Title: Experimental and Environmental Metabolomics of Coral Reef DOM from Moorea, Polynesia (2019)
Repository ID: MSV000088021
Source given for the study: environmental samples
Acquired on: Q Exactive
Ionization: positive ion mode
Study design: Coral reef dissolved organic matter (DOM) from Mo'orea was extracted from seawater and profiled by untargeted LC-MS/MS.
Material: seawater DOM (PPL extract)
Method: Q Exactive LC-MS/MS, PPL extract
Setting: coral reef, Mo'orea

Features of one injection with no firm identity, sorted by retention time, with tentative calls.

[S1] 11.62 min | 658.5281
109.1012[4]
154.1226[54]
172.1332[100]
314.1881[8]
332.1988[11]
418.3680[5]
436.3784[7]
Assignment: Low-mass fragments fit 172.1332 C9H18NO2+, 154.1226 C9H16NO+.

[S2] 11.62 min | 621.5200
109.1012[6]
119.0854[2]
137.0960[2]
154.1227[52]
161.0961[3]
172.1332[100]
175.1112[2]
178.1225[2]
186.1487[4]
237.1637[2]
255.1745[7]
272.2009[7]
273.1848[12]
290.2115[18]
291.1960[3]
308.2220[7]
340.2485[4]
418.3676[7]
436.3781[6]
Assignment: Formula candidates: C37H69N2O5+ 0.78. Assuming C37H69N2O5+: fragment formulas: 436.3781 C27H50NO3+, 418.3676 C27H48NO2+, 340.2485 C19H34NO4+, 308.2220 C18H30NO3+, 290.2115 C18H28NO2+, 273.1848 C18H25O2+, 272.2009 C18H26NO+, 255.1745 C18H23O+, 186.1487 C10H20NO2+, 172.1332 C9H18NO2+, 154.1227 C9H16NO+, 109.1012 C8H13+.

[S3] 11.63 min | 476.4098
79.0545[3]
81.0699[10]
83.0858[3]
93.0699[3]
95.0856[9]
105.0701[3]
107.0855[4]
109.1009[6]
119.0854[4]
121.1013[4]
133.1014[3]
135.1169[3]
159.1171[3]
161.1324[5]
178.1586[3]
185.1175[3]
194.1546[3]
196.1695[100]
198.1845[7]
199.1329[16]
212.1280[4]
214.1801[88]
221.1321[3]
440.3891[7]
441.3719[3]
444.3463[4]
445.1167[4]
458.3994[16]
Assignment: Probably Cer 30:4;O2, C30H53NO3, as [M+H]+.
Peak assignments: 458.3994: C30H52NO2+ | 440.3891: C30H50NO+ | 214.1801: C12H24NO2+ | 199.1329: C11H19O3+ | 198.1845: C12H24NO+ | 196.1695: C12H22NO+ | 161.1324: C12H17+ | 121.1013: C9H13+ | 119.0854: C9H11+ | 109.1009: C8H13+ | 95.0856: C7H11+ | 81.0699: C6H9+

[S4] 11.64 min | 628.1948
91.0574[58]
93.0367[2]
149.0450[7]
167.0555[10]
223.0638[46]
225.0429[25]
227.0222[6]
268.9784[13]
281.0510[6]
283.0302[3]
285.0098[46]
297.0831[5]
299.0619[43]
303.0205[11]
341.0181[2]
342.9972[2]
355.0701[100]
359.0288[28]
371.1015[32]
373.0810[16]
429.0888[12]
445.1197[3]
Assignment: Reads as siloxane background ion.

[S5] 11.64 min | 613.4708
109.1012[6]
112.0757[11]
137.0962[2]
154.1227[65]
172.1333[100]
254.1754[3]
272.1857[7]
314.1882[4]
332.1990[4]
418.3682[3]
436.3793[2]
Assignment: Formula candidates: C34H66N2O5P+ 0.20. Low-mass fragments fit 172.1333 C9H18NO2+, 154.1227 C9H16NO+, 112.0757 C6H10NO+, 109.1012 C8H13+.

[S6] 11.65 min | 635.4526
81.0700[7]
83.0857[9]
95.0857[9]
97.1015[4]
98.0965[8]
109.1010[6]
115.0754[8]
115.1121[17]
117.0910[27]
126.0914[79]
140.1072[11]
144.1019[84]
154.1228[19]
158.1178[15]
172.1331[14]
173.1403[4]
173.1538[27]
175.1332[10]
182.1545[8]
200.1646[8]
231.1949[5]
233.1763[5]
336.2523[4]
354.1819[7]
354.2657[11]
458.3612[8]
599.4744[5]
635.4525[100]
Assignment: Formula candidates: C38H59N4O4+ 0.14. Low-mass fragments fit 173.1538 C10H21O2+, 173.1403 C7H17N4O+, 172.1331 C9H18NO2+, 158.1178 C8H16NO2+, 154.1228 C9H16NO+, 144.1019 C7H14NO2+, 140.1072 C8H14NO+, 126.0914 C7H12NO+, 117.0910 C6H13O2+, 115.1121 C7H15O+, 115.0754 C6H11O2+, 109.1010 C8H13+, 98.0965 C6H12N+, 95.0857 C7H11+, 83.0857 C6H11+, 81.0700 C6H9+.

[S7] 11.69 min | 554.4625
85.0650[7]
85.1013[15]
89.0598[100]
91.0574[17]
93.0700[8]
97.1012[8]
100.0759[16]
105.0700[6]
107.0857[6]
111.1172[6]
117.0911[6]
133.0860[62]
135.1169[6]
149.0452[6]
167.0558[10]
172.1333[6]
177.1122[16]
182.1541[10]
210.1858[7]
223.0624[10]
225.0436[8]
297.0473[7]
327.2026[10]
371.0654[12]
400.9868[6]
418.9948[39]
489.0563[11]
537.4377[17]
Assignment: [M+NH4]+ of C29H60O8; a weak lead is CCCCCCCCCCCCCCCOCCOCCOCCOCCOCCOCCOCCO or something close to it. Likely class: Organooxygen compounds.
Structure candidates for C29H60O8 [M+NH4]+, most likely first: 0.42 CCCCCCCCCCCCCCCOCCOCCOCCOCCOCCOCCOCCO | 0.58 something else
Peak assignments: 537.4377: C29H61O8+ | 210.1858: C13H24NO+ | 182.1541: C11H20NO+ | 172.1333: C9H18NO2+ | 167.0558: C5H11O6+ | 149.0452: C5H9O5+ | 135.1169: C10H15+ | 117.0911: C6H13O2+ | 111.1172: C8H15+ | 107.0857: C8H11+ | 105.0700: C8H9+ | 97.1012: C7H13+ | 93.0700: C7H9+ | 85.1013: C6H13+ | 85.0650: C5H9O+

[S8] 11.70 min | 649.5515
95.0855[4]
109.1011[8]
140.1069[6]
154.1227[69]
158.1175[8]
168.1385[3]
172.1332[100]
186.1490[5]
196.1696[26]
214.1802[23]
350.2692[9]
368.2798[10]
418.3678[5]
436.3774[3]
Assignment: Formula candidates: C39H73N2O5+ 0.77. Assuming C39H73N2O5+: assigned ions: 418.3678 C27H48NO2+, 368.2798 C21H38NO4+, 350.2692 C21H36NO3+, 214.1802 C12H24NO2+, 196.1696 C12H22NO+, 186.1490 C10H20NO2+, 172.1332 C9H18NO2+, 158.1175 C8H16NO2+, 154.1227 C9H16NO+, 140.1069 C8H14NO+, 109.1011 C8H13+.

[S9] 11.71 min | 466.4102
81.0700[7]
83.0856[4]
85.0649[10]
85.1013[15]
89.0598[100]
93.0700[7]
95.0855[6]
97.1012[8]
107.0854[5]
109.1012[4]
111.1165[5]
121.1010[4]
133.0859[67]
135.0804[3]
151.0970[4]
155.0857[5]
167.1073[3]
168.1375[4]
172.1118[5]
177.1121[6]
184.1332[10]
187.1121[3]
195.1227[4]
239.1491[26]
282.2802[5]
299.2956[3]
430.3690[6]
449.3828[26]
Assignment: [M+NH4]+ of C25H52O6; a weak lead is CCCCCCCCCCCCCCCOCCOCCOCCOCCOCCO or something close to it. Likely class: Organooxygen compounds.
Structure candidates for C25H52O6 [M+NH4]+, most likely first: 0.50 CCCCCCCCCCCCCCCOCCOCCOCCOCCOCCO | 0.50 something else
Peak assignments: 449.3828: C25H53O6+ | 239.1491: C10H23O6+ | 184.1332: C10H18NO2+ | 121.1010: C9H13+ | 111.1165: C8H15+ | 107.0854: C8H11+ | 97.1012: C7H13+ | 95.0855: C7H11+ | 93.0700: C7H9+ | 85.1013: C6H13+ | 85.0649: C5H9O+ | 83.0856: C6H11+ | 81.0700: C6H9+

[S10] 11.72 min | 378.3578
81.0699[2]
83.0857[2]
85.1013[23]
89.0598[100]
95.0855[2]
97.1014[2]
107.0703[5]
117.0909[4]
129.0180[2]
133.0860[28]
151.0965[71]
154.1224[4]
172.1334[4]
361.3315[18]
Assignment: [M+NH4]+ of C21H44O4; a weak lead is 2-[2-(2-pentadecoxyethoxy)ethoxy]ethanol, CCCCCCCCCCCCCCCOCCOCCOCCO or something close to it. Likely class: Organooxygen compounds.
Structure candidates for C21H44O4 [M+NH4]+, most likely first: 0.66 2-[2-(2-pentadecoxyethoxy)ethoxy]ethanol, CCCCCCCCCCCCCCCOCCOCCOCCO | 0.34 something else
Peak assignments: 361.3315: C21H45O4+ | 151.0965: C6H15O4+ | 107.0703: C4H11O3+ | 85.1013: C6H13+

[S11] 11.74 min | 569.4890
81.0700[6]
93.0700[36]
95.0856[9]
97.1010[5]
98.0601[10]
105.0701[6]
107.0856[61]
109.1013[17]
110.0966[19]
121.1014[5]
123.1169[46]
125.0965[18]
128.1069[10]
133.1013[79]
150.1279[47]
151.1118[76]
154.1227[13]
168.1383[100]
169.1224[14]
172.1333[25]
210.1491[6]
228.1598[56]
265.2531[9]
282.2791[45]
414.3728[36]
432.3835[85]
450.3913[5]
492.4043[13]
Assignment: Ion formula probably C33H65N2O5+. Another ion of the same compound would help confirm this.
Peak assignments: 492.4043: C30H54NO4+ | 282.2791: C18H36NO+ | 265.2531: C18H33O+ | 228.1598: C12H22NO3+ | 210.1491: C12H20NO2+ | 172.1333: C9H18NO2+ | 169.1224: C10H17O2+ | 168.1383: C10H18NO+ | 154.1227: C9H16NO+ | 151.1118: C10H15O+ | 150.1279: C10H16N+ | 133.1013: C10H13+ | 128.1069: C7H14NO+ | 125.0965: C8H13O+ | 123.1169: C9H15+ | 121.1014: C9H13+ | 110.0966: C7H12N+ | 109.1013: C8H13+ | 107.0856: C8H11+ | 105.0701: C8H9+ | 98.0601: C5H8NO+ | 97.1010: C7H13+ | 95.0856: C7H11+ | 93.0700: C7H9+ | 81.0700: C6H9+

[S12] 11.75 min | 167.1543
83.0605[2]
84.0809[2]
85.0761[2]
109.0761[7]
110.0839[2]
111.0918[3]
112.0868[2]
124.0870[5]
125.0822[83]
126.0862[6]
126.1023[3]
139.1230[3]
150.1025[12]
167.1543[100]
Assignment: Ion formula probably C10H19N2+. The call may need more than this one scan.

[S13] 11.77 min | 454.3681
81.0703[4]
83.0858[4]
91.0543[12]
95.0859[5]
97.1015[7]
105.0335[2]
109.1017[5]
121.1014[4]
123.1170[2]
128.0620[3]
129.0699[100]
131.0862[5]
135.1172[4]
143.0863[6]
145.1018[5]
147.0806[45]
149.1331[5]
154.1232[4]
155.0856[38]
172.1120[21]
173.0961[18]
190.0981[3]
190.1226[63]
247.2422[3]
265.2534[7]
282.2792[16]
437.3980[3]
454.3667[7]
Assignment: Ion formula probably C30H48NO2+.
Peak assignments: 454.3667: C30H48NO2+ precursor | 282.2792: C18H36NO+ | 265.2534: C18H33O+ | 190.1226: C12H16NO+ | 173.0961: C12H13O+ | 172.1120: C12H14N+ | 155.0856: C12H11+ | 154.1232: C9H16NO+ | 149.1331: C11H17+ | 147.0806: C10H11O+ | 145.1018: C11H13+ | 143.0863: C11H11+ | 135.1172: C10H15+ | 131.0862: C10H11+ | 129.0699: C10H9+ | 121.1014: C9H13+ | 109.1017: C8H13+ | 97.1015: C7H13+ | 95.0859: C7H11+ | 91.0543: C7H7+ | 83.0858: C6H11+ | 81.0703: C6H9+

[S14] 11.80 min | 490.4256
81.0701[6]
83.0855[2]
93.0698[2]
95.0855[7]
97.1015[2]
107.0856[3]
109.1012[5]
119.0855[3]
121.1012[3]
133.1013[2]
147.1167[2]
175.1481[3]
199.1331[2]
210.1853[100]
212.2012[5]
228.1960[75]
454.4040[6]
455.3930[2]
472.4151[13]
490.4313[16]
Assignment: Tentatively the lipid Cer 31:4;O2 (C31H55NO3, [M+H]+).
Peak assignments: 490.4313: C31H56NO3+ precursor | 472.4151: C31H54NO2+ | 454.4040: C31H52NO+ | 228.1960: C13H26NO2+ | 212.2012: C13H26NO+ | 210.1853: C13H24NO+ | 109.1012: C8H13+ | 95.0855: C7H11+ | 81.0701: C6H9+

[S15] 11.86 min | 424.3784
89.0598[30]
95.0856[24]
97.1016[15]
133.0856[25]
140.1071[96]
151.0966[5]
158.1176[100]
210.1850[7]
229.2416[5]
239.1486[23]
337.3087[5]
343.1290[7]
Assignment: Ion C26H50NO3+, likely [M+H]+ of C26H49NO3; structure open.
Structure candidates for C26H49NO3 [M+H]+, most likely first: 0.39 4-[(octadecanoylamino)methyl]cyclohexane-1-carboxylic acid, CCCCCCCCCCCCCCCCCC(=O)NCC1CCC(C(=O)O)CC1 | 0.61 something else
Peak assignments: 210.1850: C13H24NO+ | 158.1176: C8H16NO2+ | 140.1071: C8H14NO+ | 97.1016: C7H13+ | 95.0856: C7H11+

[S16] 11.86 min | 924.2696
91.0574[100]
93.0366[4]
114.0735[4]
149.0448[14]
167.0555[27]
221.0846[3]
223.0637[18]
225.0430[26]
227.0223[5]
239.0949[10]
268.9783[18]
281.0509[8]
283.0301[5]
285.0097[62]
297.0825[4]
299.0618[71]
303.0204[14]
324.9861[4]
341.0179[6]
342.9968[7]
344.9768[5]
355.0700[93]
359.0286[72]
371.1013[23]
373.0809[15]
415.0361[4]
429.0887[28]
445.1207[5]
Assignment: Reads as siloxane background ion.

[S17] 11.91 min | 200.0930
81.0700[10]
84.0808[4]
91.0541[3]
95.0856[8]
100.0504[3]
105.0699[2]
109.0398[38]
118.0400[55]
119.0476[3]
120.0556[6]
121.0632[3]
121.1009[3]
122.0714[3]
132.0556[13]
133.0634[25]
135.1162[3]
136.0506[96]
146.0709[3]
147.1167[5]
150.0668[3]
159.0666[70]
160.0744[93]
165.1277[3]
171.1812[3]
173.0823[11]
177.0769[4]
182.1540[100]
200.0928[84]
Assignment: The ion is C10H10N5+. A better scan would help confirm this.
Peak assignments: 200.0928: C10H10N5+ precursor | 173.0823: C9H9N4+ | 160.0744: C8H8N4+• | 159.0666: C8H7N4+ | 133.0634: C7H7N3+• | 132.0556: C7H6N3+ | 120.0556: C6H6N3+ | 118.0400: C6H4N3+

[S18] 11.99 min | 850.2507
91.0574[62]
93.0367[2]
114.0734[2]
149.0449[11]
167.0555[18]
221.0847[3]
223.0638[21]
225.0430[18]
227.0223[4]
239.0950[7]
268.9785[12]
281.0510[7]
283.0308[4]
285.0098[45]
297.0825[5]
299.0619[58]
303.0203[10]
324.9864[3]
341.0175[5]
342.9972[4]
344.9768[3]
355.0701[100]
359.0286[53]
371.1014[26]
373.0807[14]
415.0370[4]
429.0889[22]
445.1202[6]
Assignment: Reads as siloxane background ion.

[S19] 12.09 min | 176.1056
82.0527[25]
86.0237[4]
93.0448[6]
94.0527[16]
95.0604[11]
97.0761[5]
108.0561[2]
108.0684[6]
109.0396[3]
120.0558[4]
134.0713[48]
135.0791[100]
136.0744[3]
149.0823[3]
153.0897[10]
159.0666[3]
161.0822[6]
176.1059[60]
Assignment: Low-mass fragments fit 161.0822 C8H9N4+, 134.0713 C7H8N3+.
